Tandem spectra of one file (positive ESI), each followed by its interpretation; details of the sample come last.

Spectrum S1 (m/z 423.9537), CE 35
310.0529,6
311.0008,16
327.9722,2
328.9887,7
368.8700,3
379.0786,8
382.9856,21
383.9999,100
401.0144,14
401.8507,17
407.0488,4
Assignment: Likely inorganic or metal-containing ion. A better scan would help confirm this. Retention time: 567 s.

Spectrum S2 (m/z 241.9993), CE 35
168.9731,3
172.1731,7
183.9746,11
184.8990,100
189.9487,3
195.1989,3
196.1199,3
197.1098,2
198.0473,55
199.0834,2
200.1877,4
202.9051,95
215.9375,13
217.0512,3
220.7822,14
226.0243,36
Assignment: Likely inorganic or metal-containing ion. A better scan would help confirm this. Retention time: 567 s.

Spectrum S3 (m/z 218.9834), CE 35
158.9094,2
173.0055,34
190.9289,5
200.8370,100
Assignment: Likely inorganic or metal-containing ion. Retention time: 568 s.

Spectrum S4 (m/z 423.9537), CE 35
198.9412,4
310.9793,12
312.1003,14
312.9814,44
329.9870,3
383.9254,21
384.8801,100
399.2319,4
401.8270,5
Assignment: Likely inorganic or metal-containing ion. Retention time: 568 s.

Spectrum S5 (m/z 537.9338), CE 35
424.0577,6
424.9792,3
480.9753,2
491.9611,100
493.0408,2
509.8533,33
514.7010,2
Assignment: Likely inorganic or metal-containing ion. Retention time: 568 s.

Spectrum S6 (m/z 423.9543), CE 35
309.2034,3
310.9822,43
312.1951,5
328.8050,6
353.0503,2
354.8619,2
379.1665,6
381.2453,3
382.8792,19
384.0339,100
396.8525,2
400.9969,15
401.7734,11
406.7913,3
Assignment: Likely inorganic or metal-containing ion. A better scan would help confirm this. Retention time: 569 s.

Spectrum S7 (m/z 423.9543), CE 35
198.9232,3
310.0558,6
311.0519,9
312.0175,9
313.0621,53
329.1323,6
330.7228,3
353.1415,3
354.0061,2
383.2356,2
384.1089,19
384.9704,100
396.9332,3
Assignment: Likely inorganic or metal-containing ion. A better scan would help confirm this. Retention time: 570 s.

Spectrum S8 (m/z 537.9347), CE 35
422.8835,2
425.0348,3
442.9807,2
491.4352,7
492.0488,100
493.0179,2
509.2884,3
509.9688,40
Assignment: Likely inorganic or metal-containing ion. A better scan would help confirm this. Retention time: 571 s.

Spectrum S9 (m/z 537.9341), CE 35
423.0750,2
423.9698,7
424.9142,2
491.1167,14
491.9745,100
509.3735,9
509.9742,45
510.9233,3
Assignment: Likely inorganic or metal-containing ion. Retention time: 572 s.

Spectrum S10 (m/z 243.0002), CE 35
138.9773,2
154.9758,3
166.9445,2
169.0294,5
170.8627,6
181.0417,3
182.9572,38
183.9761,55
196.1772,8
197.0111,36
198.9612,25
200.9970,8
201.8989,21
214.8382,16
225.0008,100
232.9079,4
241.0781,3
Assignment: Ion formula probably C7H7N4O2S2+. A better scan would help confirm this. Retention time: 574 s.

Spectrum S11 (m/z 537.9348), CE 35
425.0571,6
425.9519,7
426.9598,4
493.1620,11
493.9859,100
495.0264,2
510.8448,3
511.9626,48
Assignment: Likely inorganic or metal-containing ion. Retention time: 574 s.

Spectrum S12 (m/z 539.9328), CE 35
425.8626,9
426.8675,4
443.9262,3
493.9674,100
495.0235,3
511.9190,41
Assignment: Likely inorganic or metal-containing ion. Retention time: 576 s.

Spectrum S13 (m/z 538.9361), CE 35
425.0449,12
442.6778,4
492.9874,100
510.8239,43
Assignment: Likely inorganic or metal-containing ion. Retention time: 577 s.

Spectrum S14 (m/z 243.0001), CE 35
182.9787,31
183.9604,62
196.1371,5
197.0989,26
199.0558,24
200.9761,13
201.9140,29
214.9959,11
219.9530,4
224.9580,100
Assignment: Likely inorganic or metal-containing ion. Retention time: 578 s.

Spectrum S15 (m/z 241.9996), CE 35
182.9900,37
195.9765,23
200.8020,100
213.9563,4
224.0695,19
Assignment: Likely inorganic or metal-containing ion. A better scan would help confirm this. Retention time: 582 s.

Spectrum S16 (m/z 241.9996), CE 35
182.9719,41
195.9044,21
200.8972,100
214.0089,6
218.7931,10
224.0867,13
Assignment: Likely inorganic or metal-containing ion. Retention time: 584 s.

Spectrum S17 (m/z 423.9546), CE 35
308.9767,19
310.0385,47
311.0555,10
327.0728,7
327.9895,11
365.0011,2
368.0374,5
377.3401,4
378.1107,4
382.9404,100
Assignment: Likely inorganic or metal-containing ion. A better scan would help confirm this. Retention time: 586 s.

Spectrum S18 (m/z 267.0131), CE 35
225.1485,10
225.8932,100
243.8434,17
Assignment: Likely inorganic or metal-containing ion. Retention time: 586 s.

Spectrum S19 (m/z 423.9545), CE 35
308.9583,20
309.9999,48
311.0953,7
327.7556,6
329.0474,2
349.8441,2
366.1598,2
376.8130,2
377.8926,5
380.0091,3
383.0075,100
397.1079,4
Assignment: Likely inorganic or metal-containing ion. A better scan would help confirm this. Retention time: 587 s.

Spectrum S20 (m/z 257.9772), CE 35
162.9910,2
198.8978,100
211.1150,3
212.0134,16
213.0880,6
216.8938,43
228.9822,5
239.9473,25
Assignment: Likely inorganic or metal-containing ion. Retention time: 588 s.

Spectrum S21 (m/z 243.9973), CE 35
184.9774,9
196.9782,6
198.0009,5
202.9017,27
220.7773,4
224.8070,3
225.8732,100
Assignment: Likely inorganic or metal-containing ion. Retention time: 590 s.

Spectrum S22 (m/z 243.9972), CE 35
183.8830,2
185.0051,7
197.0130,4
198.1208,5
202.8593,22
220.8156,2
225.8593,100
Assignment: Likely inorganic or metal-containing ion. Retention time: 592 s.

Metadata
Listed for the study as a whole: Petroselinum crispum, blank sample
Instrument: LTQ-FT (Thermo Fisher Scientific)
Run details: organism: Petroselinum crispum; cultivar: Paramount; treatment: cultivation shelf grown, 15N labeled; tissue: shoot
Dataset: LC-MS analysis of parsley
